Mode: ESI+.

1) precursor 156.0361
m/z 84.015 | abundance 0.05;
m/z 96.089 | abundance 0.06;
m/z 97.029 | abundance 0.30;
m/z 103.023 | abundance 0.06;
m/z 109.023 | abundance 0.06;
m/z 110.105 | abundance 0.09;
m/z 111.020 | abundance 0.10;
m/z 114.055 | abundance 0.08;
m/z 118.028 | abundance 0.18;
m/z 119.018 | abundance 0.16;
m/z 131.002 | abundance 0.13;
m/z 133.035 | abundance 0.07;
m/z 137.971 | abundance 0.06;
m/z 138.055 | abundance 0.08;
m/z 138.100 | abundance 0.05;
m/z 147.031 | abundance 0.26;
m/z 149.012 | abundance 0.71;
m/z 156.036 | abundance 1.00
Formula: undetermined. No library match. Observed at 5.3 min.

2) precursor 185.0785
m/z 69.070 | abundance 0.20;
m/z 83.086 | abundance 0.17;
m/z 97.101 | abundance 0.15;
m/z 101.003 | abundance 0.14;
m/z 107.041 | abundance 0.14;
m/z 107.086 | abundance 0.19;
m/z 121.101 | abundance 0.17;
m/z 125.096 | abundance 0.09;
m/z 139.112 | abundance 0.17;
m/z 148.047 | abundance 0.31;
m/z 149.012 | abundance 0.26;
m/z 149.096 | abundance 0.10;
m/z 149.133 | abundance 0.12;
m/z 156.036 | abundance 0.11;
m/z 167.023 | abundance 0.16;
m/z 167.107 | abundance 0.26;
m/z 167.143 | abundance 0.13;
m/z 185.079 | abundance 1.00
Best ion formula, uncertain: C7H14NaO4+. Observed at 5.3 min.

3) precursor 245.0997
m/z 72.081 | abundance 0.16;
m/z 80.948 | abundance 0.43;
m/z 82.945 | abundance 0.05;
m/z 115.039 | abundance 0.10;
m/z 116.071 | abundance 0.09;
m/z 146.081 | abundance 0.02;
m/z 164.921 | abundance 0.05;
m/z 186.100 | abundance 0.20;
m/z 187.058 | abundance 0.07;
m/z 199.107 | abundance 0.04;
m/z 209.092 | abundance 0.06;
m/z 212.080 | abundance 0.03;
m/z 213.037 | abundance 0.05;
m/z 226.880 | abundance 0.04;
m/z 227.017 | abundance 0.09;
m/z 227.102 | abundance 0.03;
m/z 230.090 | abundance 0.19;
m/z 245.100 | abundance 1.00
By mass alone: 116.071 C5H10NO2+, 72.081 C4H10N+. Formula: undetermined. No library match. Observed at 5.4 min.

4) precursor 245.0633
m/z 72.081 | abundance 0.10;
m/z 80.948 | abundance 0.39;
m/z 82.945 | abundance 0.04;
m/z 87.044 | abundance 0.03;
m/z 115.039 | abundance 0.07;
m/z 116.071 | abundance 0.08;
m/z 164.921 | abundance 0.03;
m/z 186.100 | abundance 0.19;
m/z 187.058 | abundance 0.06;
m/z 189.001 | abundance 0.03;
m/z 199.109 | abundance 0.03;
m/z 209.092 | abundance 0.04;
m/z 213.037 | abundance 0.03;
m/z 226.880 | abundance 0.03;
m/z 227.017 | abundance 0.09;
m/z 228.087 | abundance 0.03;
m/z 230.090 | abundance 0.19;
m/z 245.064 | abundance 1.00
By mass alone: 115.039 C5H7O3+, 87.044 C4H7O2+. Formula: undetermined. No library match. Observed at 5.3 min.

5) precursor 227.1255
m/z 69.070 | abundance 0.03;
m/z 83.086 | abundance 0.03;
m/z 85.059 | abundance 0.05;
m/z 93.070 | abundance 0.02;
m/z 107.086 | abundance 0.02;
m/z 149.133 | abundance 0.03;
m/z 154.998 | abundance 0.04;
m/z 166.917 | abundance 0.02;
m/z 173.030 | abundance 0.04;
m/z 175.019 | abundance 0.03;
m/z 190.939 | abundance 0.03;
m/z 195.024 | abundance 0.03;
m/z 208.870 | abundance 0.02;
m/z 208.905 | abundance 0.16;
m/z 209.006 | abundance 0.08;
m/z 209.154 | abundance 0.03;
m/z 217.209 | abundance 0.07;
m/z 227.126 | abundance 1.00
Best ion formula, uncertain: C10H20NaO4+. This scan alone may not settle the call. Observed at 5.5 min.

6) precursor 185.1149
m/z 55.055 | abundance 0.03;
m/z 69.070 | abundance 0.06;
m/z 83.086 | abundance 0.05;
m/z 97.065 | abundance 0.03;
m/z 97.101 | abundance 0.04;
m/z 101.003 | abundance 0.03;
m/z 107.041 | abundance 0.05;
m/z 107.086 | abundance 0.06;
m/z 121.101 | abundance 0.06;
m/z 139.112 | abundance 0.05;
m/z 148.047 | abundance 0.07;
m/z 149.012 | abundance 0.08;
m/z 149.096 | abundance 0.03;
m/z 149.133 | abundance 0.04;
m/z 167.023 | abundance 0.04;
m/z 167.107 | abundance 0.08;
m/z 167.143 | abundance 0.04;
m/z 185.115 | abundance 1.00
The ion is C8H18NaO3+. Observed at 5.4 min.

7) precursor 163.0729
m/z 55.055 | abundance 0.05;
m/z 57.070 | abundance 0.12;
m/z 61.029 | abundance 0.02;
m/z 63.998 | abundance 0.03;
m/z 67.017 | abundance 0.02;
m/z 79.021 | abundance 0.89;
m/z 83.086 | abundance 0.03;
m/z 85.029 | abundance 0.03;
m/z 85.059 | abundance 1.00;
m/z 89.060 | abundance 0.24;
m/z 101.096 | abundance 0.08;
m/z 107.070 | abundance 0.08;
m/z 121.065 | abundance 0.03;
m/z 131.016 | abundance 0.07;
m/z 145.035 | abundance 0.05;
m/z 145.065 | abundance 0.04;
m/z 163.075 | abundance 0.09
C10H11O2+; most likely C10H10O2 as [M+H]+. No structure assigned. Some main peaks are unassigned, so the spectrum may be mixed. Observed at 5.4 min.

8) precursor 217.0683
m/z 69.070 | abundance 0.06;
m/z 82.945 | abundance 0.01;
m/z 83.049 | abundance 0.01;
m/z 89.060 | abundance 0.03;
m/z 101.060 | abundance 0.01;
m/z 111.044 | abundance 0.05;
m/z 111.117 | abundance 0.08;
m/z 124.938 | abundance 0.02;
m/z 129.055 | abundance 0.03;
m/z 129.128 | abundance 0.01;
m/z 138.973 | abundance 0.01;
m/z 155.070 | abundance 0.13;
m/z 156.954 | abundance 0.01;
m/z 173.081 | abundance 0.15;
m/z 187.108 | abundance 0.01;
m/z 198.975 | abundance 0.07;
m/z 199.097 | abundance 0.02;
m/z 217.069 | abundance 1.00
Best ion formula, uncertain: C7H14NaO6+. This spectrum alone may not be enough to confirm it. Observed at 5.4 min.

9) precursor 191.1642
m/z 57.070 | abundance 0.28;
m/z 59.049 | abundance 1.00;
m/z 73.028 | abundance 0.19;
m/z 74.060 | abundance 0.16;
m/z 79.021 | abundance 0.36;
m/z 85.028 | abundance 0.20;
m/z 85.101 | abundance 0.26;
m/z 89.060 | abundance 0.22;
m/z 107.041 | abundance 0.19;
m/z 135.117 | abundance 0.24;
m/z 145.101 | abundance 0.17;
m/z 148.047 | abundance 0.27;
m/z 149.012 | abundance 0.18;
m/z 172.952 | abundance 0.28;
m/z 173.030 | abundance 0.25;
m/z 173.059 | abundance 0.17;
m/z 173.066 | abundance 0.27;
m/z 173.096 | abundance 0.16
Best ion formula, uncertain: C10H23O3+. Observed at 5.4 min.

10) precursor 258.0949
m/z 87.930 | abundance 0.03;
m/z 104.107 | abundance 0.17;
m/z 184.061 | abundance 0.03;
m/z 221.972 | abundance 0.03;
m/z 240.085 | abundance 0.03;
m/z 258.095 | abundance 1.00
Tentatively Methyl 2-acetamido-2-deoxy-glucopyranoside, COC1OC(CO)C(O)C(O)C1NC(C)=O or a related isomer (C9H17NO6, [M+Na]+). Another ion of the same compound would help confirm this. Estimated probability 0.57. Observed at 5.3 min.
Assigned peaks: 258.095 C9H17NNaO6+ precursor; 240.085 C9H15NNaO5+ loss of H2O; 184.061 C8H10NO4+ loss of CH7NaO2; 104.107 C5H14NO+

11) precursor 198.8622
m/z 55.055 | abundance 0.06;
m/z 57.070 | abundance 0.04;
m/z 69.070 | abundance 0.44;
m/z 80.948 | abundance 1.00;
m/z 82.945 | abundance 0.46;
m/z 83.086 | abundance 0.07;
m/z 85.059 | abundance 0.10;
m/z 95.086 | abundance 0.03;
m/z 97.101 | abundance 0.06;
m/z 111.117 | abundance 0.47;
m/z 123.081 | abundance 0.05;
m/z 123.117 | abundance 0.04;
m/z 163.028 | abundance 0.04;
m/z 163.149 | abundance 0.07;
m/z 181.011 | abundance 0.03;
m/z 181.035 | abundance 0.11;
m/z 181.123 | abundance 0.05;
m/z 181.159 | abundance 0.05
Formula: undetermined. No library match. Observed at 5.3 min.

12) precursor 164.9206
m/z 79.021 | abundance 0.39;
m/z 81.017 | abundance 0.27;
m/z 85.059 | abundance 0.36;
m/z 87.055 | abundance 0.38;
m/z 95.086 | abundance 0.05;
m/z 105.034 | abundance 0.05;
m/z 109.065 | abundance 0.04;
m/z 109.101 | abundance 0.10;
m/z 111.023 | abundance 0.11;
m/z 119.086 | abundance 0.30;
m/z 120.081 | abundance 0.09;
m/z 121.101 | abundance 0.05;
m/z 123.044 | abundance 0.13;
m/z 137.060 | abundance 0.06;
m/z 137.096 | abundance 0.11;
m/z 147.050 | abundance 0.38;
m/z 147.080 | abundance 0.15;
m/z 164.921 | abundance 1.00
Formula: undetermined. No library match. Observed at 5.3 min.

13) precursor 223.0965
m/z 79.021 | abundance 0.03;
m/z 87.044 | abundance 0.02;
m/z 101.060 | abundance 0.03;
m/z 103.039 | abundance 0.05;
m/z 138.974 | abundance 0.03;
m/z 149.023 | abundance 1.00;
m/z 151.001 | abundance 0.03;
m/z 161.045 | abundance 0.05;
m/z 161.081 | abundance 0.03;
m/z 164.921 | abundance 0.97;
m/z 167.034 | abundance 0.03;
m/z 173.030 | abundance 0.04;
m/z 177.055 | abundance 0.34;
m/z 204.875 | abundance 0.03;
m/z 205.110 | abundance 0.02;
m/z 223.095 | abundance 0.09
Likely Diethyl phthalate, CCOC(=O)c1ccccc1C(=O)OCC (C12H14O4, [M+H]+). Estimated probability 0.79. Observed at 5.3 min.
Assigned peaks: 223.095 C12H15O4+ precursor; 177.055 C10H9O3+ loss of C2H6O; 149.023 C8H5O3+ loss of C4H10O; 103.039 C4H7O3+
Candidates for C12H14O4 [M+H]+, with the chance of each: Diethyl phthalate, CCOC(=O)c1ccccc1C(=O)OCC (79%); something else (21%)

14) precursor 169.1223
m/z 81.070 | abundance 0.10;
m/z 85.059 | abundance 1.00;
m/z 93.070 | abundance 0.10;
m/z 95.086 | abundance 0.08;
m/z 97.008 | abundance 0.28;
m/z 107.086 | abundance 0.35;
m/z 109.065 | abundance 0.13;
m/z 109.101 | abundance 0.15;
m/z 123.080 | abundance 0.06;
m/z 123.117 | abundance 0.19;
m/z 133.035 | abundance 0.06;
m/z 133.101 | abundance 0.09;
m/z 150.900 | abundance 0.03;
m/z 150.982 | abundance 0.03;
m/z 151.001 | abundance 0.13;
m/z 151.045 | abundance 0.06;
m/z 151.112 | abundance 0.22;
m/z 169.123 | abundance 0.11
C10H17O2+; most likely C10H16O2 as [M+H]+. No structure assigned. Observed at 5.5 min.

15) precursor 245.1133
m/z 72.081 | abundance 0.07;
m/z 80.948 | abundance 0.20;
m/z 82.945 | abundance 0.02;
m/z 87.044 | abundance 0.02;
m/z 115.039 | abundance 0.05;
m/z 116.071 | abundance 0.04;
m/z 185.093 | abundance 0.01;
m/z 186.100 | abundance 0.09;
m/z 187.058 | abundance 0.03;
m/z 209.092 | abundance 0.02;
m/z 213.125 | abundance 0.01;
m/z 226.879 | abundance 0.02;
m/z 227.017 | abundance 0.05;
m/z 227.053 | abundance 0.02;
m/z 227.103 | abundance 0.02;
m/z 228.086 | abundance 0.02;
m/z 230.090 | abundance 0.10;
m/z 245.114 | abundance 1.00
The ion is C10H17N2O5+. Class: Carboxylic acids and derivatives. Estimated probability 0.99. Observed at 5.3 min.
Assigned peaks: 245.114 C10H17N2O5+ precursor; 230.090 C9H14N2O5+•; 228.086 C10H14NO5+ loss of NH3; 227.103 C10H15N2O4+ loss of H2O; 209.092 C10H13N2O3+ loss of 2 H2O; 185.093 C8H13N2O3+ loss of C2H4O2; 116.071 C5H10NO2+; 115.039 C5H7O3+; 87.044 C4H7O2+; 72.081 C4H10N+

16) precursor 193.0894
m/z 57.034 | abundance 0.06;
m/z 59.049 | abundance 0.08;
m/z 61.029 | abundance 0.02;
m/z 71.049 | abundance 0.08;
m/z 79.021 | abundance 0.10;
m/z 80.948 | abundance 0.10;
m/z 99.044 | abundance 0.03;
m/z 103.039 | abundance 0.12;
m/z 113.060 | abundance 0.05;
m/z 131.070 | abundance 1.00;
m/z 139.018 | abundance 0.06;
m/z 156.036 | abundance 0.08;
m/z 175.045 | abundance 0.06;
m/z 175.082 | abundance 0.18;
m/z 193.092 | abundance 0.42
Best ion formula, uncertain: C8H17O3S+. Estimated probability 0.87. Observed at 5.5 min.
Assigned peaks: 193.092 C8H17O3S+ precursor; 131.070 C6H11O3+ loss of C2H6S; 113.060 C6H9O2+ loss of C2H8OS; 103.039 C4H7O3+ loss of C4H10S; 79.021 C2H7OS+; 71.049 C4H7O+; 59.049 C3H7O+; 57.034 C3H5O+

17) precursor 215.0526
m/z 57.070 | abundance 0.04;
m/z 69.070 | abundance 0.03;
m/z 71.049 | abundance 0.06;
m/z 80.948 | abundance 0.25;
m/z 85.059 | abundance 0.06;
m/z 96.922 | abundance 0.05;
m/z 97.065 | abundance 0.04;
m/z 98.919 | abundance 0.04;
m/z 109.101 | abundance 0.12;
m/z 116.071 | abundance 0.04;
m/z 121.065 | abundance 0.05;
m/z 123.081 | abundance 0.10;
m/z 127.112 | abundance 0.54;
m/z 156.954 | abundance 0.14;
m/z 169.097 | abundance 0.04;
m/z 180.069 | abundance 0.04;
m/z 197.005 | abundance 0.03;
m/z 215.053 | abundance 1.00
Best ion formula, uncertain: C7H12NaO6+. Observed at 5.3 min.

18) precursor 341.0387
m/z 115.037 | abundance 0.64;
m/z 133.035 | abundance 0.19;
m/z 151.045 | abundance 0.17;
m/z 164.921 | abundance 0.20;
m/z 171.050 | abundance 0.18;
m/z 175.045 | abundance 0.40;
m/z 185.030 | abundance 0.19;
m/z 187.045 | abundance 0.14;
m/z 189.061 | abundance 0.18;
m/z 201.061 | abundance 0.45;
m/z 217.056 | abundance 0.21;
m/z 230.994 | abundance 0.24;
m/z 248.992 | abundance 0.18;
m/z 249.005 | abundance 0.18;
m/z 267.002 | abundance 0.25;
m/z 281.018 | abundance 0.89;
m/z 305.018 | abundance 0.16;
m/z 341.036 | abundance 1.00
Losses from the precursor: 2 H2O to 305.018, C2H4O2 to 281.018. Formula: undetermined. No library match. Observed at 5.4 min.

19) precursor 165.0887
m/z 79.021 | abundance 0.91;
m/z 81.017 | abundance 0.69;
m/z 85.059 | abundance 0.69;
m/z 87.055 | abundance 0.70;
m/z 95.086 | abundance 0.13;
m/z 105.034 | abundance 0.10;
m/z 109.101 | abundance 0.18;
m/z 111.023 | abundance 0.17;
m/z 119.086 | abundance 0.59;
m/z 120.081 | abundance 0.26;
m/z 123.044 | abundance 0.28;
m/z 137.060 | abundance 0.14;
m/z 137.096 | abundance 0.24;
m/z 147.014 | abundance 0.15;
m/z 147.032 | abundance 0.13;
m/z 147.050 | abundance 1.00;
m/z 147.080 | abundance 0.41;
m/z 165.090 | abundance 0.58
By mass alone: 120.081 C8H10N+, 109.101 C8H13+, 95.086 C7H11+. Formula: undetermined. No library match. Observed at 5.5 min.

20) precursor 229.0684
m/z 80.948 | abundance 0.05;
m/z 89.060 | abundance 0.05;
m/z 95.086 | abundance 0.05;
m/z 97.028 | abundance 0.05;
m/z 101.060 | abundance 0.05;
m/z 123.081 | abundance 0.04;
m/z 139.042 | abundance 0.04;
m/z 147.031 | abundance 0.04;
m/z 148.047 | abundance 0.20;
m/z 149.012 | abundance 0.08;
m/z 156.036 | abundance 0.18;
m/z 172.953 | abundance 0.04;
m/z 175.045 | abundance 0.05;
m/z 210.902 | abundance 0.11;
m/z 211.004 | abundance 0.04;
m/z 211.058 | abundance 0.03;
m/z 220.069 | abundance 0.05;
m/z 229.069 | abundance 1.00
The ion is C8H14NaO6+. This scan alone may not settle the call. Observed at 5.4 min.

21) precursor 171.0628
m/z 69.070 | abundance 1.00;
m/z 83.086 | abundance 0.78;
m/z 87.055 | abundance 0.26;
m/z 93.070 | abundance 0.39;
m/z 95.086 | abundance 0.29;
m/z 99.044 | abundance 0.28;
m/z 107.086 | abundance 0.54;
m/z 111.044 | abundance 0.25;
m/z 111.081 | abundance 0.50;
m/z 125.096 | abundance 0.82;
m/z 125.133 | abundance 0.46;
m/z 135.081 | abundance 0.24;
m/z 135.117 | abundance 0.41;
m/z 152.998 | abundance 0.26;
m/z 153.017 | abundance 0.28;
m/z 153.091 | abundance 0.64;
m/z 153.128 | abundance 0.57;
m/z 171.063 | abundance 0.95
C6H12NaO4+; most likely C6H12O4 as [M+Na]+. No structure assigned. Observed at 5.4 min.

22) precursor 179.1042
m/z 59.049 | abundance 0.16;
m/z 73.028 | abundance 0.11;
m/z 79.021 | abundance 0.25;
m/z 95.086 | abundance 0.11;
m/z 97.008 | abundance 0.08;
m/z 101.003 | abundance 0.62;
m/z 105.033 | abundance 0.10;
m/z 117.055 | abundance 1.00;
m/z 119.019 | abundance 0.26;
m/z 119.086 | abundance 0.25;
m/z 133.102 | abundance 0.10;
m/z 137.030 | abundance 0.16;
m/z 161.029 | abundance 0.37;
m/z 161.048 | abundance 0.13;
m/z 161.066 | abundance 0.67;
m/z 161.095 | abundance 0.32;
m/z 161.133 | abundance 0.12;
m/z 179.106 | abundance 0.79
C11H15O2+; most likely C11H14O2 as [M+H]+. No structure assigned. Observed at 5.5 min.

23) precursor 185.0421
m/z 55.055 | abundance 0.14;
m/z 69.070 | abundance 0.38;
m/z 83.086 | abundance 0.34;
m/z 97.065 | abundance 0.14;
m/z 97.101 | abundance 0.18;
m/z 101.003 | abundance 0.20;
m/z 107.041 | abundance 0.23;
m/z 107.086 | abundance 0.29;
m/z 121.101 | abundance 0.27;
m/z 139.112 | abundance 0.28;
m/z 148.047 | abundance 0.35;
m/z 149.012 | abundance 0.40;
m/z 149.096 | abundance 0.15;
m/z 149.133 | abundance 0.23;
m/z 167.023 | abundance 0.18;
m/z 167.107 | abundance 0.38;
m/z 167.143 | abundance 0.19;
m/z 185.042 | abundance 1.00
Best ion formula, uncertain: C6H10NaO5+. Observed at 5.4 min.

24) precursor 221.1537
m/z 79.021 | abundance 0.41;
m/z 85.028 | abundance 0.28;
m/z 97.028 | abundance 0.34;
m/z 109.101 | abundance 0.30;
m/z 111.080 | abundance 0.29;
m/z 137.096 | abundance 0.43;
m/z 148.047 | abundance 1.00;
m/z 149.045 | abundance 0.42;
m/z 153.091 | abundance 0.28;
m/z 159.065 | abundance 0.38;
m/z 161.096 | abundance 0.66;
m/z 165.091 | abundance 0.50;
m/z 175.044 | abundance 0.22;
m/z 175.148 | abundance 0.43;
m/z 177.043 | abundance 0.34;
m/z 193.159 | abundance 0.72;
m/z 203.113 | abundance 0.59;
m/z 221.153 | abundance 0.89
C14H21O2+; most likely C14H20O2 as [M+H]+. No structure assigned. Estimated probability 0.90. Observed at 5.4 min.
Assigned peaks: 221.153 C14H21O2+ precursor; 193.159 C13H21O+ loss of CO; 175.148 C13H19+ loss of CH2O2; 165.091 C10H13O2+ loss of C4H8; 161.096 C11H13O+ loss of C3H8O; 153.091 C9H13O2+ loss of C5H8; 137.096 C9H13O+ loss of C5H8O; 111.080 C7H11O+; 109.101 C8H13+; 97.028 C5H5O2+; 85.028 C4H5O2+

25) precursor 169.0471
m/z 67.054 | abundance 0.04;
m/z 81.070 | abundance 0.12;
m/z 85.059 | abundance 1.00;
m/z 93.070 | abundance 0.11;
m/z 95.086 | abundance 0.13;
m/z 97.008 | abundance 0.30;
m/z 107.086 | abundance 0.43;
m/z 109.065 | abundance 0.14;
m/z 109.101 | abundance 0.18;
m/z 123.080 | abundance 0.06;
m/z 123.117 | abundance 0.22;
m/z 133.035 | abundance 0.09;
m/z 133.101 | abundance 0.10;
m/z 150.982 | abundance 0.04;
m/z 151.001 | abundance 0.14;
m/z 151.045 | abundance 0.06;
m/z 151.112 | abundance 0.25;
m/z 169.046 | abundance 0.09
Best ion formula, uncertain: C6H10NaO4+. Some main peaks are unassigned, so the spectrum may be mixed. Observed at 5.4 min.

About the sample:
Listed for the study as a whole: Synechococcus, environmental samples
Instrument: Q Exactive HF
Preparation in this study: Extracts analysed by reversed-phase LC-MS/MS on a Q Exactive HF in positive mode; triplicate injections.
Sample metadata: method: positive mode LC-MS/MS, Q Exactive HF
Data set: DOM Interlab-LCMS 2021 - Lab24
Tags: InterLab Study, DOM
Accession: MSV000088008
